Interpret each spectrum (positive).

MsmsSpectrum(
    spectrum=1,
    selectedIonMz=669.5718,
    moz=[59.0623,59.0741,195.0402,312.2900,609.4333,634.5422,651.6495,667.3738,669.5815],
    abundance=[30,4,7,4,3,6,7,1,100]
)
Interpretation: Best ion formula, uncertain: C39H77N2O6+. This ion alone may not settle the call. Elutes at 501 s.

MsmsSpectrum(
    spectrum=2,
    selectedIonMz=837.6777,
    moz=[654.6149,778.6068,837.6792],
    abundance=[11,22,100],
    assignment=["","C44H86NNaO6P+ loss of C3H9N","precursor"]
)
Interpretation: Likely the lipid SM 42:1;O2 (C47H95N2O6P, [M+Na]+). Elutes at 505 s.

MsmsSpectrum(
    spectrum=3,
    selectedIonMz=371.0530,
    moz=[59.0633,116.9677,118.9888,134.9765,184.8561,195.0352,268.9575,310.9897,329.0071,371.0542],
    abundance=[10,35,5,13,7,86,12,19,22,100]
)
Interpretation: Likely metal adduct ion. Elutes at 510 s.

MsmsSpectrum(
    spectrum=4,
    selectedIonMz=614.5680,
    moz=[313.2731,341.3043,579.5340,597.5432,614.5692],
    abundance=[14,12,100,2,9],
    assignment=["C19H37O3+","C21H41O3+","C37H71O4+ loss of H2O + NH3","","precursor"]
)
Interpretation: Likely formula C37H72O5 ([M+NH4]+, ion C37H76NO5+). Likely class: Glycerolipids. Elutes at 510 s.

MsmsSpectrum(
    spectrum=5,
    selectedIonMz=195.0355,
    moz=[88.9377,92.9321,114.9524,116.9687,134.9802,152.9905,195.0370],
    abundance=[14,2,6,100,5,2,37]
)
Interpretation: Likely inorganic or metal-containing ion. Elutes at 520 s.

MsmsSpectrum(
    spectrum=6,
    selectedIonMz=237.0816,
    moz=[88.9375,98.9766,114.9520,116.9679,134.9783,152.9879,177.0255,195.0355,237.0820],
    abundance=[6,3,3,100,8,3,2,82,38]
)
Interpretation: Reads as calcium adduct ion (CaC8H21O3S+). Elutes at 520 s.

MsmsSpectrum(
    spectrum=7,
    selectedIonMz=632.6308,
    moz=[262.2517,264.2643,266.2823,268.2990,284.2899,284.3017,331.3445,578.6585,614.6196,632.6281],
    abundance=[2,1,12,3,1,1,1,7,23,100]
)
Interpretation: Likely inorganic or metal-containing ion. This scan alone may not settle the call. Elutes at 523 s.

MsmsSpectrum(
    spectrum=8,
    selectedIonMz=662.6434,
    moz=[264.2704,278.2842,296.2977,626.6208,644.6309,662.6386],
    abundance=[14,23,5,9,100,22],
    assignment=["C18H34N+","C19H36N+","","C43H80NO+ loss of 2 H2O","C43H82NO2+ loss of H2O","precursor"]
)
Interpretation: Tentatively the lipid Cer 43:2;O2 (C43H83NO3, [M+H]+). Elutes at 523 s.

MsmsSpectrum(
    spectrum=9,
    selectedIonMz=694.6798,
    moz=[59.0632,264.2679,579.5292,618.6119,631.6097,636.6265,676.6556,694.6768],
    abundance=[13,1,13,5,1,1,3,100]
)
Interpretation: Likely inorganic or metal-containing ion. Elutes at 524 s.

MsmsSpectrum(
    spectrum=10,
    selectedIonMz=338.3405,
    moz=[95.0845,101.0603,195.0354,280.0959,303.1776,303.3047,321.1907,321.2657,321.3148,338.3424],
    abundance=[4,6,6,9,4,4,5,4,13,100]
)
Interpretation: Likely formula C22H43NO ([M+H]+, ion C22H44NO+). Elutes at 528 s.

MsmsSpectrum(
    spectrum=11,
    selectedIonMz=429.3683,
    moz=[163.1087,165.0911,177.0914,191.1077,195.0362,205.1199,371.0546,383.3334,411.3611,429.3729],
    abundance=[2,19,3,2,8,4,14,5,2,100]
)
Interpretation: Likely formula C29H48O2 ([M+H]+, ion C29H49O2+). Elutes at 528 s.

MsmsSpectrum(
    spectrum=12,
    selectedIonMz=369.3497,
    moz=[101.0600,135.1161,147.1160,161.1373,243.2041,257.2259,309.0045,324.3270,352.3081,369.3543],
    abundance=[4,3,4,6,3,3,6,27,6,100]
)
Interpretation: The ion is C27H45+. This scan alone may not settle the call. Elutes at 531 s.

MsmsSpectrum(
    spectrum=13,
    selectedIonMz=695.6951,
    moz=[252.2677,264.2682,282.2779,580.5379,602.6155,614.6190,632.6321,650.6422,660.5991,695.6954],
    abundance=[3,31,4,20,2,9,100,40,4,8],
    assignment=["","C18H34N+","C18H36NO+","","","","C42H82NO2+ loss of C2H9NO","C42H84NO3+ loss of C2H7N","","precursor"]
)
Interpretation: Best ion formula, uncertain: C44H91N2O3+. Elutes at 541 s.

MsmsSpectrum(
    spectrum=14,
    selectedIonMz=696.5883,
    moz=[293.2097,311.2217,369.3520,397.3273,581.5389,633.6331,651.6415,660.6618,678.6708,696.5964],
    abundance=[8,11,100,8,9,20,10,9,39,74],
    assignment=["C18H29O3+","C18H31O4+","C27H45+","","","","","","","precursor"]
)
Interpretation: Best ion formula, uncertain: C45H78NO4+. This spectrum alone may not be enough to confirm it. Elutes at 546 s.

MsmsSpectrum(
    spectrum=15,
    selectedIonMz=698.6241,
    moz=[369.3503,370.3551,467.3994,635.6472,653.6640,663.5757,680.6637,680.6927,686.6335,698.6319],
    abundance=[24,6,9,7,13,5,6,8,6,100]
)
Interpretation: Best ion formula, uncertain: C42H84NO6+. This scan alone may not settle the call. Elutes at 549 s.

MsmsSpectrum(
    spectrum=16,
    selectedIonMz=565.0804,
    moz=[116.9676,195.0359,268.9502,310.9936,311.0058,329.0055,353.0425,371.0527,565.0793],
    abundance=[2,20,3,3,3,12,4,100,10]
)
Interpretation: Formula candidates: C27H22N2O8PS+ (100% of fragment height). Elutes at 554 s.

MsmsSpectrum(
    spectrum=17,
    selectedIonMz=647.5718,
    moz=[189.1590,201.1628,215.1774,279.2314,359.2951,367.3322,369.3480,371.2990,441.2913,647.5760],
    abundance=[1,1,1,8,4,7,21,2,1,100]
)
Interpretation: Best ion formula, uncertain: C45H75O2+. This scan alone may not settle the call. Elutes at 558 s.

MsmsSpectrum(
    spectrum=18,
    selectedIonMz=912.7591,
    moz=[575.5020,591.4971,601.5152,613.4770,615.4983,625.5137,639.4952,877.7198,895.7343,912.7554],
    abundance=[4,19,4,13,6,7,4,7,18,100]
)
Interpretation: Mass differences fit NH3 to 895.7343. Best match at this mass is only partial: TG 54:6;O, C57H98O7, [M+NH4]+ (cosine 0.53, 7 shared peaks). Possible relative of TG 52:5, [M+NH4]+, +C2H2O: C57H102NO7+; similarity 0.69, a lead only. Elutes at 560 s.

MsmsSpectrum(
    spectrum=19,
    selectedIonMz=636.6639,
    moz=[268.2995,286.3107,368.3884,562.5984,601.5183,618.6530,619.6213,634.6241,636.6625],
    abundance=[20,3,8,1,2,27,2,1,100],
    assignment=["C18H38N+","C18H40NO+","C24H50NO+","","","C42H84NO+ loss of H2O","","","precursor"]
)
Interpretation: [M+H]+ of C42H85NO2; a weak lead is N-[(2S,3R)-3-hydroxyoctadecan-2-yl]tetracosanamide, CCCCCCCCCCCCCCCCCCCCCCCC(=O)NC(C)C(O)CCCCCCCCCCCCCCC or something close to it. Elutes at 565 s.
Chance of each structure for C42H85NO2 [M+H]+: N-[(2S,3R)-3-hydroxyoctadecan-2-yl]tetracosanamide, CCCCCCCCCCCCCCCCCCCCCCCC(=O)NC(C)C(O)CCCCCCCCCCCCCCC, p=53% | N-(1-hydroxyoctadecan-2-yl)tetracosanamide, CCCCCCCCCCCCCCCCCCCCCCCC(=O)NC(CO)CCCCCCCCCCCCCCCC, p=5% | other, p=42%

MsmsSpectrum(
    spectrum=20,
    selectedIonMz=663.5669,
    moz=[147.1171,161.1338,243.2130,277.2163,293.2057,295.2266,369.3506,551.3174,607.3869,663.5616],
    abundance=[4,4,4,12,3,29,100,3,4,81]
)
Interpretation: Formula candidates: C45H75O3+ (79% of fragment height); C40H75N2O5+ (86% of fragment height). The first would be C45H74O3 as [M+H]+. If C45H75O3+: fragments: 369.3506 C27H45+, 295.2266 C18H31O3+, 277.2163 C18H29O2+, 243.2130 C18H27+. Elutes at 571 s.

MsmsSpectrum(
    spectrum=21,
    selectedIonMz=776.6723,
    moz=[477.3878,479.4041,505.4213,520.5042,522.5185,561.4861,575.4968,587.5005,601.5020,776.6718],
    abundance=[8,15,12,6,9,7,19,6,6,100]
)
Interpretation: The ion is C48H90NO6+. This scan alone may not settle the call. Elutes at 571 s.

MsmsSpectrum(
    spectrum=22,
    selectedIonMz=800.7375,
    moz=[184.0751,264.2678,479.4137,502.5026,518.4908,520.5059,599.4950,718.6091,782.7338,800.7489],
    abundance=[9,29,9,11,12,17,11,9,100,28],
    assignment=["C12H10NO+","C18H34N+","C30H55O4+","C34H64NO+","C34H64NO2+","C34H66NO2+","","","C52H96NO3+ loss of H2O","precursor"]
)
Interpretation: Likely formula C52H97NO4 ([M+H]+, ion C52H98NO4+). Elutes at 572 s.
Chance of each structure for C52H97NO4 [M+H]+: CCCCCC=CCC=CCCCCCCCC(=O)OCC(NC(=O)CCCCCCCCCCCCCCC)C(O)C=CCCCCCCCCCCCCC (in silico), p=18% | other, p=82%

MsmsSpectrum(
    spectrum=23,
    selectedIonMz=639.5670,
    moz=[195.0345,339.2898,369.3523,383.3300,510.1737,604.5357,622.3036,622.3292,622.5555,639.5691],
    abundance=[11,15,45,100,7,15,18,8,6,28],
    assignment=["","C21H39O3+","C27H45+","C27H43O+","","","","","","precursor"]
)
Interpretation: Best ion formula, uncertain: C43H75O3+. This ion alone may not settle the call. Elutes at 573 s.

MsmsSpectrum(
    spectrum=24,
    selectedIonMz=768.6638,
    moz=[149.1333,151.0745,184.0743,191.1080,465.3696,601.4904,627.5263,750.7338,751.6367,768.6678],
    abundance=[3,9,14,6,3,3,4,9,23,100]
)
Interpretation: Low-mass fragments fit 149.1333 C11H17+. Elutes at 575 s.

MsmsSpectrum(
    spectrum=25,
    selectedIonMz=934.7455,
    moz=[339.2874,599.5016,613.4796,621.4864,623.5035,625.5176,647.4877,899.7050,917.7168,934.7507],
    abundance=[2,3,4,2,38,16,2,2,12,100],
    assignment=["C21H39O3+","C39H67O4+","C39H65O5+","C41H65O4+","C41H67O4+","C41H69O4+","C39H67O7+","","C59H97O7+ loss of NH3","precursor"]
)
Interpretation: Likely formula C59H96O7 ([M+NH4]+, ion C59H100NO7+). Likely class: Glycerolipids. Elutes at 578 s.

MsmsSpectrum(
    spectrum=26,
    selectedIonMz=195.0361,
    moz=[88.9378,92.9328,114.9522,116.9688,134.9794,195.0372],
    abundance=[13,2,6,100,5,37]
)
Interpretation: Likely inorganic or metal-containing ion. Elutes at 578 s.

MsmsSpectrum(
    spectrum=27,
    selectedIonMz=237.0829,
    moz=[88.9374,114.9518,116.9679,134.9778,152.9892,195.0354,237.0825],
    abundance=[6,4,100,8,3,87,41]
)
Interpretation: Reads as calcium adduct ion (CaC8H21O3S+). Elutes at 579 s.

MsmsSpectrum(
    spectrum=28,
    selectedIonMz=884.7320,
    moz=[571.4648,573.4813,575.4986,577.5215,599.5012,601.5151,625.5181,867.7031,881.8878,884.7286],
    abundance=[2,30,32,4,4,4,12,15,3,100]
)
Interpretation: The ion is C55H98NO7+. Elutes at 580 s.

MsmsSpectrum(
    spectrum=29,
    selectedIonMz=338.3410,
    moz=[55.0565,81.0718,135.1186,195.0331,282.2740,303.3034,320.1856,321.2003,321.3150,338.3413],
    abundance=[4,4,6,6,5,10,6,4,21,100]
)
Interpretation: Likely the lipid FA 22:1 amide (C22H43NO, [M+H]+). Elutes at 581 s.

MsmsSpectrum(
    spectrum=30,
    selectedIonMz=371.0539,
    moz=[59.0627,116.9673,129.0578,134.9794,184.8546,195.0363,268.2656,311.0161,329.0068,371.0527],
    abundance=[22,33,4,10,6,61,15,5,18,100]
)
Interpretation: Likely metal adduct ion. This scan alone may not settle the call. Elutes at 581 s.

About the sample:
Organism: Homo sapiens
Time: 3 months
Treatment: aromatase inhibitor therapy
Clinical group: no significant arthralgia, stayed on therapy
Material: serum
Method: positive mode
Dataset: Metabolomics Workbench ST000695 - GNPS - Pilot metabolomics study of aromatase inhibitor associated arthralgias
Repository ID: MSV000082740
